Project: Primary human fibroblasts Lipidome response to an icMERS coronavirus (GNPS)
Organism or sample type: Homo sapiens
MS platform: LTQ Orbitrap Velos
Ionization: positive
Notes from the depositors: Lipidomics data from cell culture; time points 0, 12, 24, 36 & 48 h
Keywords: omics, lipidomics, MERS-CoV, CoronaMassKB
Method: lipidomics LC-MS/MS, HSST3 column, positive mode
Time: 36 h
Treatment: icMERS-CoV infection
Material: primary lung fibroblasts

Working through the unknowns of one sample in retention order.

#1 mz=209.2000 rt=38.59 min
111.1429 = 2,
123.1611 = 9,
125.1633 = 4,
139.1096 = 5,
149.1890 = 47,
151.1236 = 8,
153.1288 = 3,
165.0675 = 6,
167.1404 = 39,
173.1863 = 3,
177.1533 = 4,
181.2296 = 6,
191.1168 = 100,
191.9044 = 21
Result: Composition C13H25N2+; not identified further. A better scan would help confirm this. Much of the strong signal is not assigned to this ion.

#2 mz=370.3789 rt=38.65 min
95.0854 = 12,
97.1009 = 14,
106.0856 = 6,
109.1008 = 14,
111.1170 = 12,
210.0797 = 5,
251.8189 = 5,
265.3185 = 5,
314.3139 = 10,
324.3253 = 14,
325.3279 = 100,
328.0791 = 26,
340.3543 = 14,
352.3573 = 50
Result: Ion formula probably C22H48N3O+. A better scan would help confirm this.

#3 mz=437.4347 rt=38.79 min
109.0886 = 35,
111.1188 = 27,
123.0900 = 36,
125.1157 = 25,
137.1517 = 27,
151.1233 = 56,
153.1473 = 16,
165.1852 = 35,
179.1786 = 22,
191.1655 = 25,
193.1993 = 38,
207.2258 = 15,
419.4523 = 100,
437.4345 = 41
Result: Composition C29H57O2+; not identified further. A better scan would help confirm this. Much of the strong signal is not assigned to this ion.

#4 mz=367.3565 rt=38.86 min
95.0854 = 70 = C7H11+,
97.1008 = 44 = C7H13+,
109.1009 = 100 = C8H13+,
111.0802 = 35 = C7H11O+,
111.1167 = 37 = C8H15+,
121.1005 = 46 = C9H13+,
123.1165 = 76 = C9H15+,
135.1162 = 28 = C10H15+,
137.1318 = 28 = C10H17+,
149.1322 = 23 = C11H17+,
163.1467 = 24 = C12H19+,
268.3000 = 23,
269.3014 = 23,
349.2173 = 25
Result: Likely the lipid FA 24:1 (C24H46O2, [M+H]+). A better scan would help confirm this. (p = 0.81)

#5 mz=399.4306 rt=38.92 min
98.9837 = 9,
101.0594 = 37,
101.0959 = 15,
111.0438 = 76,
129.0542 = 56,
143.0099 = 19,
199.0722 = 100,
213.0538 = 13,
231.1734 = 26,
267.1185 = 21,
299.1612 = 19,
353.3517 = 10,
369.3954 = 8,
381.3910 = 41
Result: No confident formula. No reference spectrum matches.

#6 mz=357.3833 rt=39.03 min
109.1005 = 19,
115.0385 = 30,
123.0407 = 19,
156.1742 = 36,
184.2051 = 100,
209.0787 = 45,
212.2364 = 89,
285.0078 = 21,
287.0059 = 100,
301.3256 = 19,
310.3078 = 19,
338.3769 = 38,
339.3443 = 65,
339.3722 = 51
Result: Neutral losses: H2O to 339.3722. Low-mass fragments fit 156.1742 C10H22N+, 115.0385 C5H7O3+. No confident formula. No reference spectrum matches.

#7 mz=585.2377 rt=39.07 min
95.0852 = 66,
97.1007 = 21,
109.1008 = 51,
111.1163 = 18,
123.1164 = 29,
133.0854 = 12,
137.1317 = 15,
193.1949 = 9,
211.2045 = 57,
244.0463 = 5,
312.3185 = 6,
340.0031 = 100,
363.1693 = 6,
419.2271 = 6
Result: Low-mass fragments fit 123.1164 C9H15+, 111.1163 C8H15+, 109.1008 C8H13+, 97.1007 C7H13+, 95.0852 C7H11+. No confident formula. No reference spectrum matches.

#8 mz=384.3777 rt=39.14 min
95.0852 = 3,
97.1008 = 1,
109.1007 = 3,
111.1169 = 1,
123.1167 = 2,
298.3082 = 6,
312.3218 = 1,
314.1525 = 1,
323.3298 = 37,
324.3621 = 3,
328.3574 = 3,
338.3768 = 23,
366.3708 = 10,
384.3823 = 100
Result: Low-mass fragments fit 109.1007 C8H13+, 95.0852 C7H11+. No confident formula. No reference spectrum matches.

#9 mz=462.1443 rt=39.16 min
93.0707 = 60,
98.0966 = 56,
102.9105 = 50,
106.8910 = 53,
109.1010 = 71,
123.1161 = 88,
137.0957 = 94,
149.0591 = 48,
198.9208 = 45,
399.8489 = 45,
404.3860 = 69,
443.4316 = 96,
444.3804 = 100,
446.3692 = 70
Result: Ion formula probably C22H30ClNNaO4S+. A better scan would help confirm this.

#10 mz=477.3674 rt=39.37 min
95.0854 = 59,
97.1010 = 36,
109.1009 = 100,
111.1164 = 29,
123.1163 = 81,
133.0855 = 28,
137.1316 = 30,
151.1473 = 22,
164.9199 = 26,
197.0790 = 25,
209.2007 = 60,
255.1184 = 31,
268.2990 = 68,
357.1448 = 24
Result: Low-mass fragments fit 111.1164 C8H15+, 109.1009 C8H13+, 97.1010 C7H13+, 95.0854 C7H11+. Formula candidates: C28H49N2O4+ 0.36. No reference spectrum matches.

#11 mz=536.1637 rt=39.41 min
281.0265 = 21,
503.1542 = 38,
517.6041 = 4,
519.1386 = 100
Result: Reads as siloxane background ion. A better scan would help confirm this. (p = 0.93)

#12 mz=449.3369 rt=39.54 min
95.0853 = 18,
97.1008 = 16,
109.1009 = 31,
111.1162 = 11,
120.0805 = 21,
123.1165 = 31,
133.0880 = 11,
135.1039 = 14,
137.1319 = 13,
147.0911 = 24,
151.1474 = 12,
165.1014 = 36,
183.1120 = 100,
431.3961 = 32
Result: Low-mass fragments fit 123.1165 C9H15+, 120.0805 C8H10N+, 111.1162 C8H15+, 109.1009 C8H13+, 97.1008 C7H13+, 95.0853 C7H11+. No confident formula. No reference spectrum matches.

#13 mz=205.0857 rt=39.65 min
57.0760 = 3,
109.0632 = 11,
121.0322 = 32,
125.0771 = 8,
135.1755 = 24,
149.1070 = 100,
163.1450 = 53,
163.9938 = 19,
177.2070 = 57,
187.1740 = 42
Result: Composition C12H13O3+; not identified further. A better scan would help confirm this. Much of the strong signal is not assigned to this ion.

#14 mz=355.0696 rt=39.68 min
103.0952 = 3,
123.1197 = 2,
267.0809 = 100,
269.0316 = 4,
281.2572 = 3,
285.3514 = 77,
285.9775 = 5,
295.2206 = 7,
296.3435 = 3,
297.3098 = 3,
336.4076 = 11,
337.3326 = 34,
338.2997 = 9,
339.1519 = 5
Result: Reads as siloxane background ion. A better scan would help confirm this. (p = 0.93)

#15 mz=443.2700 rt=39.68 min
311.1448 = 1,
316.1595 = 1,
324.3236 = 1,
331.1447 = 2 = C19H24O3P+,
358.1483 = 1,
387.2069 = 22 = C23H32O3P+ (C4H8 lost),
426.4071 = 1,
443.2688 = 100 = C27H40O3P+ precursor
Result: Ion formula probably C27H40O3P+. Class: Benzene and substituted derivatives. (p = 0.67)

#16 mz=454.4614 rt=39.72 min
101.0601 = 4 = C5H9O2+,
106.8934 = 4,
109.1012 = 5 = C8H13+,
123.1163 = 6 = C9H15+,
155.1065 = 3 = C9H15O2+,
211.2052 = 3 = C14H27O+,
237.0096 = 7,
268.2993 = 6 = C18H38N+,
315.1591 = 3,
324.3615 = 5 = C22H46N+,
366.3683 = 4,
436.4109 = 6,
436.4487 = 4 = C29H58NO+ (H2O lost),
454.4613 = 100 = C29H60NO2+ precursor
Result: Ion formula probably C29H60NO2+. A better scan would help confirm this. (p = 0.83)

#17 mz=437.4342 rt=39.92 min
95.0853 = 46 = C7H11+,
97.1010 = 65 = C7H13+,
109.1009 = 100 = C8H13+,
111.1165 = 70 = C8H15+,
123.1165 = 69 = C9H15+,
125.1320 = 31 = C9H17+,
127.1114 = 15 = C8H15O+,
137.1320 = 44 = C10H17+,
149.1319 = 15 = C11H17+,
151.1476 = 61 = C11H19+,
165.1631 = 19 = C12H21+,
179.1788 = 10 = C13H23+,
191.1788 = 16 = C14H23+,
381.2900 = 20
Result: C29H57O2+; most likely C29H56O2 as [M+H]+. No structure assigned. (p = 0.86)

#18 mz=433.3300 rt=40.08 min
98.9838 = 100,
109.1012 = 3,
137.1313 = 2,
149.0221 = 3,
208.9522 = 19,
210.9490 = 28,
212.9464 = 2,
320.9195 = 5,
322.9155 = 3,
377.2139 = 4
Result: Ion formula probably C27H45O4+. A better scan would help confirm this. Much of the strong signal is not assigned to this ion.

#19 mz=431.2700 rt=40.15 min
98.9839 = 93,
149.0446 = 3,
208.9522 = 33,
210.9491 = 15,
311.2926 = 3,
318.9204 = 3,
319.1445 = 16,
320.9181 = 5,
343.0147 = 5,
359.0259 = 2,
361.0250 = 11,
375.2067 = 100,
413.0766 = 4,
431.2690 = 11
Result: Ion formula probably C28H35N2O2+. A better scan would help confirm this.

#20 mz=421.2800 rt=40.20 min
136.0752 = 3 = C8H10NO+,
239.0807 = 1,
251.0804 = 26 = C15H11N2O2+,
308.1510 = 32,
309.1588 = 36 = C19H21N2O2+,
321.1588 = 17 = C20H21N2O2+,
322.1623 = 7,
350.1980 = 57,
351.2054 = 3 = C22H27N2O2+ (C5H10 lost),
403.2731 = 3 = C27H35N2O+ (H2O lost),
421.2838 = 100 = C27H37N2O2+ precursor
Result: C27H37N2O2+; most likely C27H36N2O2 as [M+H]+. No structure assigned. Class: Anthracenes. (p = 0.81).
Structure candidates for C27H36N2O2 [M+H]+, most likely first: CCCCCCCCNc1ccc(NCCCCC)c2c1C(=O)c1ccccc1C2=O (in silico): 0.16; CCCCC(CC)CNc1ccc(NCCC(C)C)c2c1C(=O)c1ccccc1C2=O: 0.12; none of these: 0.72

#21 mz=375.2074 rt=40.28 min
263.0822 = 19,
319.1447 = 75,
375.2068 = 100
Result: Neutral losses: C4H8 to 319.1447. Formula candidates: C24H27N2O2+ 0.16. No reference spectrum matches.

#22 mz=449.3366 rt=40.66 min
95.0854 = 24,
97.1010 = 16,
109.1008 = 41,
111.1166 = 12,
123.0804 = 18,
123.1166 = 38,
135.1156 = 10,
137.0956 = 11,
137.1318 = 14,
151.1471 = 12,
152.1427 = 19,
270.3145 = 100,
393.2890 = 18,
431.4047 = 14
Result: Low-mass fragments fit 123.1166 C9H15+, 111.1166 C8H15+, 109.1008 C8H13+, 97.1010 C7H13+, 95.0854 C7H11+. Formula candidates: C26H45N2O4+ 0.34. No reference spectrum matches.

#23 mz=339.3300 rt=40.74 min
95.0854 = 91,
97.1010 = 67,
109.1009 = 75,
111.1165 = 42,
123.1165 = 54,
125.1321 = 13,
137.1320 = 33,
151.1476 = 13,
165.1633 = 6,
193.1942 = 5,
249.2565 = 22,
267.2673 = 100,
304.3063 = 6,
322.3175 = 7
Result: Low-mass fragments fit 137.1320 C10H17+, 125.1321 C9H17+, 123.1165 C9H15+, 111.1165 C8H15+, 109.1009 C8H13+, 97.1010 C7H13+, 95.0854 C7H11+. No confident formula. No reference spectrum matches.

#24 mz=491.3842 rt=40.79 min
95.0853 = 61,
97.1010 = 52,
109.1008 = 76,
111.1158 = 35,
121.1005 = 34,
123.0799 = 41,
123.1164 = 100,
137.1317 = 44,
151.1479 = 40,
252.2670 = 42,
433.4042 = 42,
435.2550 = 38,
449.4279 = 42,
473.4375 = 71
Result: Low-mass fragments fit 151.1479 C11H19+, 123.1164 C9H15+, 111.1158 C8H15+, 109.1008 C8H13+, 97.1010 C7H13+, 95.0853 C7H11+. No confident formula. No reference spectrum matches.

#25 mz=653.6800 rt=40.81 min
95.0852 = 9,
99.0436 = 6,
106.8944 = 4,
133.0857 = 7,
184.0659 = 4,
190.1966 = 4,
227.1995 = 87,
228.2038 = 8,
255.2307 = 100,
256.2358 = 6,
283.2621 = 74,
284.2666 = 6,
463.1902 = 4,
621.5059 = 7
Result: Formula candidates: C43H89O3+ 0.51. Top candidate: [M+H]+ of C43H88O3. Under C43H89O3+: peaks explained: 283.2621 C18H35O2+, 255.2307 C16H31O2+, 227.1995 C14H27O2+, 95.0852 C7H11+. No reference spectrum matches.

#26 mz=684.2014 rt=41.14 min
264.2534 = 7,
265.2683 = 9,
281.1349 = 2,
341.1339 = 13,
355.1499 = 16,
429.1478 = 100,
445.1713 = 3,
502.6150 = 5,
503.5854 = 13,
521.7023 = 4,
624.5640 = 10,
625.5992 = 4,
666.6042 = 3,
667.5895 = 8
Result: Reads as siloxane background ion. A better scan would help confirm this. (p = 0.93)

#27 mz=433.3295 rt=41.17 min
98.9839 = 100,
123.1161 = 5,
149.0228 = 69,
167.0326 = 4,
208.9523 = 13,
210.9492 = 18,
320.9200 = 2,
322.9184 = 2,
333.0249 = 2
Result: Ion formula probably C27H45O4+. Much of the strong signal is not assigned to this ion.

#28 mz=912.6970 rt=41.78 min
227.1997 = 96 = C14H27O2+,
255.2309 = 100 = C16H31O2+
Result: C48H98NO14+; most likely C48H94O14 as [M+NH4]+. No structure assigned. A better scan would help confirm this. (p = 0.82).
Structure candidates for C48H94O14 [M+NH4]+, most likely first: CCCCCCCCCCCCCC(=O)OCCOCCOCCOCCOCCOCCOCCOCCOCCOCCOCCOC(=O)CCCCCCCCCCC (in silico): 0.19; none of these: 0.81

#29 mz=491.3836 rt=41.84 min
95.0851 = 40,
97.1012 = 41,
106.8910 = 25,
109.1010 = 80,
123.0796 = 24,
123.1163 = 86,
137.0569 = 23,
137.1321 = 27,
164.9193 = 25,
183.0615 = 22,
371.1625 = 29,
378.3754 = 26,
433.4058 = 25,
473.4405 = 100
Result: Low-mass fragments fit 137.1321 C10H17+, 123.1163 C9H15+, 109.1010 C8H13+, 97.1012 C7H13+, 95.0851 C7H11+. No confident formula. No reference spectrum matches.
